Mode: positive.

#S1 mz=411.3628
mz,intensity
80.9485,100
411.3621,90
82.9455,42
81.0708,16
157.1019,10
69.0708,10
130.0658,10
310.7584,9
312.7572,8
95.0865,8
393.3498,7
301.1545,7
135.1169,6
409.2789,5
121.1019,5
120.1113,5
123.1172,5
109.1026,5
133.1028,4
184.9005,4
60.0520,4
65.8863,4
Tentative composition C29H47O+. This ion alone may not settle the call. Some main peaks are unassigned, so the spectrum may be mixed. Retention 198 s.

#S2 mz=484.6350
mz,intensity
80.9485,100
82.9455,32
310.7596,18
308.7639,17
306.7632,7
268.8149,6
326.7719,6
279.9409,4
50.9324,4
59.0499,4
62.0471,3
Likely inorganic or metal-containing ion. Estimated probability 0.80. Retention 209 s.

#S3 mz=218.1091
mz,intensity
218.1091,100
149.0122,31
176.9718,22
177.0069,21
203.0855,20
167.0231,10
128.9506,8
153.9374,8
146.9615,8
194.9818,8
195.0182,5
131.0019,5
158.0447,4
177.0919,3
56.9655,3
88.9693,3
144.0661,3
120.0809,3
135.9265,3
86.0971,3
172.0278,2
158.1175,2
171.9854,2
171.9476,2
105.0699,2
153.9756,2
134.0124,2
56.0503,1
Not annotated. Retention 219 s.

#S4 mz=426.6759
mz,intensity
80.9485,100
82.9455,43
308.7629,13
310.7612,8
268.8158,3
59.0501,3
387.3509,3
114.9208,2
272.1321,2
Likely inorganic or metal-containing ion. Estimated probability 0.80. Retention 199 s.

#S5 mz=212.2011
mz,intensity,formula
170.1904,100,C11H24N+ (loss of C2H2O)
212.2009,59,C13H26NO+ (precursor)
97.1017,45,C7H13+ (loss of C6H13NO)
86.0970,38,C5H12N+ (loss of C8H14O)
87.1003,30,
83.0862,29,C6H11+ (loss of C7H15NO)
70.0658,27,C4H8N+ (loss of C9H18O)
60.0452,23,C2H6NO+ (loss of C11H20)
69.0707,23,C5H9+ (loss of C8H17NO)
88.9532,18,
72.0451,18,C3H6NO+ (loss of C10H20)
171.1128,17,
149.1325,17,C11H17+ (loss of C2H9NO)
184.1532,16,
147.9898,15,
55.0550,15,C4H7+ (loss of C9H19NO)
170.1545,14,C10H20NO+ (loss of C3H6)
71.0692,14,
98.0605,11,C5H8NO+ (loss of C8H18)
167.1434,10,C11H19O+ (loss of C2H7N)
106.9635,9,
71.0862,8,C5H11+ (loss of C8H15NO)
57.0707,8,C4H9+ (loss of C9H17NO)
99.0639,8,
139.1314,6,
111.1170,6,C8H15+ (loss of C5H11NO)
107.0856,6,C8H11+ (loss of C5H15NO)
95.0861,5,C7H11+ (loss of C6H15NO)
Likely formula C13H25NO ([M+H]+, ion C13H26NO+). Estimated probability 0.78. Retention 202 s.
Candidates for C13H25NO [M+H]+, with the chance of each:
  N-undec-10-enylacetamide, C=CCCCCCCCCCNC(C)=O: 0.42
  none of these: 0.58

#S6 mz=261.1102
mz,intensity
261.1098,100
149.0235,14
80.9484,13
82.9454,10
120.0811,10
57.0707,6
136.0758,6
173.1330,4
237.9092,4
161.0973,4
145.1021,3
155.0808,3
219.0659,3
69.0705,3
Fragments with one fitting formula: 145.1021 C11H13+, 136.0758 C8H10NO+, 120.0811 C8H10N+, 69.0705 C5H9+. Possible markers: 136.0758 (tyrosine immonium), 120.0811 (phenylalanine immonium). Retention 211 s.

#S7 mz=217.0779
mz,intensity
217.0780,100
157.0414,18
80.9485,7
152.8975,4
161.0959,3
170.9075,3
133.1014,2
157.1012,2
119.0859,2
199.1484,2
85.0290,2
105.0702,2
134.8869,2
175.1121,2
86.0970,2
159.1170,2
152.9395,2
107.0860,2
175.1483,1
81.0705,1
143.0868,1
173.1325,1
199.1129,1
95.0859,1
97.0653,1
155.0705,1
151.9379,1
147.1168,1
Fragments with one fitting formula: 157.1012 C12H13+, 155.0705 C8H11O3+, 105.0702 C8H9+, 86.0970 C5H12N+. Retention 190 s.

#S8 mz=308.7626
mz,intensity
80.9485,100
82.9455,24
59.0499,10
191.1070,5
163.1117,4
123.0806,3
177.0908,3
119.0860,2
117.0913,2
Likely inorganic or metal-containing ion. Estimated probability 0.80. Retention 207 s.

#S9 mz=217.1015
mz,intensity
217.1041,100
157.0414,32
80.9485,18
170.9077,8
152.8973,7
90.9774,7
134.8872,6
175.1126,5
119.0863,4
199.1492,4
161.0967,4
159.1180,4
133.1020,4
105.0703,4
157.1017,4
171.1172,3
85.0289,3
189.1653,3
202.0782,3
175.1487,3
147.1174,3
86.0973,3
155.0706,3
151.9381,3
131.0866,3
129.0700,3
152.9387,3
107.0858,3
Fragments with one fitting formula: 107.0858 C8H11+, 85.0289 C4H5O2+. Retention 218 s.

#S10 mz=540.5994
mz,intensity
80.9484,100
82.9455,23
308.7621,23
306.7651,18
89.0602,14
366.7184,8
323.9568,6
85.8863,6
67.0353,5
Likely inorganic or metal-containing ion. Estimated probability 0.80. Retention 208 s.

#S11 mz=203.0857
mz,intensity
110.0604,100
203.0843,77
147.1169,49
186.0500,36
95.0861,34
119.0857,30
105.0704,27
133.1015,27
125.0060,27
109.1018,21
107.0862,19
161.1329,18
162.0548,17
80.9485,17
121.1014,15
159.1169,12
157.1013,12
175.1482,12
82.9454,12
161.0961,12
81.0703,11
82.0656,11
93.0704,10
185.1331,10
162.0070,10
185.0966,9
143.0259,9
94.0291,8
Fragments with one fitting formula: 110.0604 C6H8NO+, 109.1018 C8H13+, 107.0862 C8H11+, 95.0861 C7H11+, 93.0704 C7H9+, 82.0656 C5H8N+, 81.0703 C6H9+. Retention 220 s.

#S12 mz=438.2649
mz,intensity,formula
80.9486,100,
107.0859,85,C8H11+
161.1323,48,C12H17+
82.9456,39,
189.1272,29,C13H17O+
119.0857,18,C9H11+
93.0704,17,C7H9+
133.1017,13,C10H13+
79.0549,13,C6H7+
218.1181,12,C13H16NO2+
105.0705,11,C8H9+
161.0963,10,C11H13O+
161.8372,8,
392.0032,8,
280.0232,7,
433.9318,7,
213.7896,7,
89.0603,7,
167.9777,6,
401.2592,6,
381.7533,6,
60.0815,6,C3H10N+
89.9470,6,
Tentative composition C27H36NO4+. Estimated probability 0.67. Retention 201 s.

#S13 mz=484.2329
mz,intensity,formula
107.0860,100,C8H11+
80.9485,89,
85.0654,65,C5H9O+
159.1170,64,C12H15+
82.9455,31,
376.1383,29,
452.2063,26,C26H30NO6+ (loss of CH4O)
172.0881,25,C12H12O+•
187.1114,23,C13H15O+
308.7635,20,
262.0709,15,C13H12NO5+
310.7598,14,
214.1227,14,C14H16NO+
131.0857,12,C10H11+
185.0964,12,C13H13O+
83.0498,10,C5H7O+
93.0703,10,C7H9+
206.0813,9,C11H12NO3+
169.1018,9,C13H13+
157.1012,9,C12H13+
202.1238,8,C13H16NO+
105.0702,8,C8H9+
274.0715,8,C14H12NO5+
368.1472,8,
242.1169,8,
344.1133,7,C18H18NO6+ (loss of C9H16O)
316.1165,7,
358.1313,7,
Composition C27H34NO7+; not identified further. A better scan would help confirm this. Estimated probability 0.91. Retention 217 s.

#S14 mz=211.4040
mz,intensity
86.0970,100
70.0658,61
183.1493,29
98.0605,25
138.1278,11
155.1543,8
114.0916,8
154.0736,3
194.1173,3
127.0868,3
Unknown. Retention 221 s.

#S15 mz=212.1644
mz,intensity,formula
170.1904,100,
86.0970,89,C5H12N+ (loss of C7H10O2)
212.1654,61,C12H22NO2+ (precursor)
87.1004,59,
70.0659,57,C4H8N+ (loss of C8H14O2)
149.1326,56,C11H17+ (loss of CH5NO2)
83.0862,54,C6H11+ (loss of C6H11NO2)
166.1592,54,C11H20N+ (loss of CH2O2)
97.1018,41,C7H13+ (loss of C5H9NO2)
69.0706,37,C5H9+ (loss of C7H13NO2)
171.1129,33,
88.9532,33,
184.1525,31,
71.0692,28,
167.1431,27,C11H19O+ (loss of CH3NO)
60.0452,25,C2H6NO+ (loss of C10H16O)
81.0705,22,C6H9+ (loss of C6H13NO2)
107.0860,22,C8H11+ (loss of C4H11NO2)
170.1543,22,C10H20NO+ (loss of C2H2O)
55.0551,21,C4H7+ (loss of C8H15NO2)
93.0704,21,C7H9+ (loss of C5H13NO2)
72.0451,19,C3H6NO+ (loss of C9H16O)
98.0604,19,C5H8NO+ (loss of C7H14O)
147.9897,17,
95.0861,15,C7H11+ (loss of C5H11NO2)
114.0917,15,C6H12NO+ (loss of C6H10O)
109.1018,14,C8H13+ (loss of C4H9NO2)
147.9454,14,
Tentative composition C12H22NO2+. Estimated probability 0.53. Retention 197 s.
Candidates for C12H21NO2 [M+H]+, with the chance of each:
  undecanoyl isocyanate, CCCCCCCCCCC(=O)N=C=O: 0.32
  azacyclotridecane-2,13-dione, O=C1CCCCCCCCCCC(=O)N1: 0.03
  none of these: 0.65

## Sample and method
Acquired on: Q Exactive
Run type: standard
Material: phenylalanine-conjugated bile acid standard
Project: ApoE KO additional experiments with bile acids
Tags: Fecal, Mice, Bile acids
MassIVE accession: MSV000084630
